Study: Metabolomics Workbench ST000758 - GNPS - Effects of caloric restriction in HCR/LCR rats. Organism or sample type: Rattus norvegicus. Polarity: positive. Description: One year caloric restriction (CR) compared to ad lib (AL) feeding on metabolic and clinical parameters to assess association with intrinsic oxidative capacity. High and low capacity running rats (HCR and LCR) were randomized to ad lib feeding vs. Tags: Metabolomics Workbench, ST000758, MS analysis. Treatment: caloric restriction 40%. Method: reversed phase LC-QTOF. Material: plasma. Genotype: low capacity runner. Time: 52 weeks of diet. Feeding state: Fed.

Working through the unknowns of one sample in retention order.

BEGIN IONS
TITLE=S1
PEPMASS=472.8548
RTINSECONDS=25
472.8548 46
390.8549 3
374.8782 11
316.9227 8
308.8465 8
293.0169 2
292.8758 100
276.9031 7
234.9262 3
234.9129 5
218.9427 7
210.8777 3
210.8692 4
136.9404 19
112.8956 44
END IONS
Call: Likely inorganic or metal-containing ion.

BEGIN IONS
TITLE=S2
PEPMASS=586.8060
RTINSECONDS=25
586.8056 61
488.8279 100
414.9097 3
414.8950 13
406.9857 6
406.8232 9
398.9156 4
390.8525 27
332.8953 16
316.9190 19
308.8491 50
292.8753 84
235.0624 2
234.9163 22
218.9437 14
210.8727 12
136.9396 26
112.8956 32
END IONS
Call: Likely inorganic or metal-containing ion.

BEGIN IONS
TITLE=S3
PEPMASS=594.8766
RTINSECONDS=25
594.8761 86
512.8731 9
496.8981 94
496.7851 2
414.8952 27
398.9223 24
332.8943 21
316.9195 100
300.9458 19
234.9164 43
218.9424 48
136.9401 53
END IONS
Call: Likely inorganic or metal-containing ion.

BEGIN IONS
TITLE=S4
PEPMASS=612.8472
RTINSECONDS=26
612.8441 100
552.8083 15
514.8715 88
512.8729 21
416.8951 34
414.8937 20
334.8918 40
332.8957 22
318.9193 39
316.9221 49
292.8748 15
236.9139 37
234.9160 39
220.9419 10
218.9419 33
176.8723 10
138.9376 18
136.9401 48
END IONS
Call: Likely inorganic or metal-containing ion.

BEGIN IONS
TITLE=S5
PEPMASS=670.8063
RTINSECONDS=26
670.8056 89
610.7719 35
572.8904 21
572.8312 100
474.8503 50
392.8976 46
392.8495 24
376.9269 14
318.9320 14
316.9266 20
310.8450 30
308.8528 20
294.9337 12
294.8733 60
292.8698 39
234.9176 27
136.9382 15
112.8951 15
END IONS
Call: Likely inorganic or metal-containing ion.

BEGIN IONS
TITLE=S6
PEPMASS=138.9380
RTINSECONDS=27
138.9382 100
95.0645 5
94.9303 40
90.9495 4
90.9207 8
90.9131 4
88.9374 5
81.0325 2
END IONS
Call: Ion formula probably C4HClNaS+.

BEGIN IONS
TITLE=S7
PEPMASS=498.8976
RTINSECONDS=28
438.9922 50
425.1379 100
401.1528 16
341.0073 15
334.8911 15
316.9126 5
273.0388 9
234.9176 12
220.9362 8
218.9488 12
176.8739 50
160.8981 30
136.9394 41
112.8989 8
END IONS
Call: Likely inorganic or metal-containing ion. A better scan would help confirm this.

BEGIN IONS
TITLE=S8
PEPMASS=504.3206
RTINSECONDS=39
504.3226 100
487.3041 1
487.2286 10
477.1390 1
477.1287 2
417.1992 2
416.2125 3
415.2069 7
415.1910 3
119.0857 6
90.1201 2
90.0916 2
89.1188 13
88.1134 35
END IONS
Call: By mass alone: 119.0857 C9H11+, 90.0916 C4H12NO+. No formula scored well. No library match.

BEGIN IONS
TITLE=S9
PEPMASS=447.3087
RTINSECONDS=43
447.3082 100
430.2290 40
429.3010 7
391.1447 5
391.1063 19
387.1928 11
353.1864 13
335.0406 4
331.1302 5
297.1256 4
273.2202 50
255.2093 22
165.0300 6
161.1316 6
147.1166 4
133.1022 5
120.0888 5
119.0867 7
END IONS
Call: Precursor loses H2O to 429.3010. By mass alone: 147.1166 C11H15+, 133.1022 C10H13+, 119.0867 C9H11+. No formula scored well. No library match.

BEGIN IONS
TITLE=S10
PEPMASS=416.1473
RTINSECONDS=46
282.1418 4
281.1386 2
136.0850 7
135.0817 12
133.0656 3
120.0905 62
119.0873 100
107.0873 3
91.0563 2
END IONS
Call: Ion formula probably C23H23NNaO5+.

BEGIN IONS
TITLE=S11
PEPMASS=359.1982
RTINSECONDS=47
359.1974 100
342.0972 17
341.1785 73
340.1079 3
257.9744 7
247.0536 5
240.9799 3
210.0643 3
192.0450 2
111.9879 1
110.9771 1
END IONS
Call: Ion formula probably C20H32KO3+. Another ion of the same compound would help confirm this.

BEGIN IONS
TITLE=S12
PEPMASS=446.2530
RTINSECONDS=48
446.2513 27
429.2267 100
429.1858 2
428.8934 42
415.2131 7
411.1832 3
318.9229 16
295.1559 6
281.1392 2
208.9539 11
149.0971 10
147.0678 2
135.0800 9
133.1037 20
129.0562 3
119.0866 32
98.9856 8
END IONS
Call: Precursor loses NH3 to 429.2267. By mass alone: 149.0971 C10H13O+, 119.0866 C9H11+. No formula scored well. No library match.

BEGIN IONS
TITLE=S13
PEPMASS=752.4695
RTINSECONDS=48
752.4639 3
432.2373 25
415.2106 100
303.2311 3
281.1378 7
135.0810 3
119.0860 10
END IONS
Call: By mass alone: 119.0860 C9H11+. Tentative formulas, best first: C37H71NO12P+, score 0.38. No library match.

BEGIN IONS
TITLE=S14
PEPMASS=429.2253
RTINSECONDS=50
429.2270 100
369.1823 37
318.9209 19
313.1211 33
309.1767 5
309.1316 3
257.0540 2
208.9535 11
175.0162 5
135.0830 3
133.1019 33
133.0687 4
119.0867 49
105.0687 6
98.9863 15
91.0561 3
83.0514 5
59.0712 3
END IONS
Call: By mass alone: 133.1019 C10H13+, 119.0867 C9H11+. No formula scored well. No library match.

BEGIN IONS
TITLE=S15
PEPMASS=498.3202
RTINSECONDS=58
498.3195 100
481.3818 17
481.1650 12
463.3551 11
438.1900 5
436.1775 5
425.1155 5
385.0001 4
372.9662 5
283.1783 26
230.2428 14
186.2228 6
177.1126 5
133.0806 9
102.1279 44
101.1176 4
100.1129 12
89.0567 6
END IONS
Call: By mass alone: 102.1279 C6H16N+, 100.1129 C6H14N+. No formula scored well. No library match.
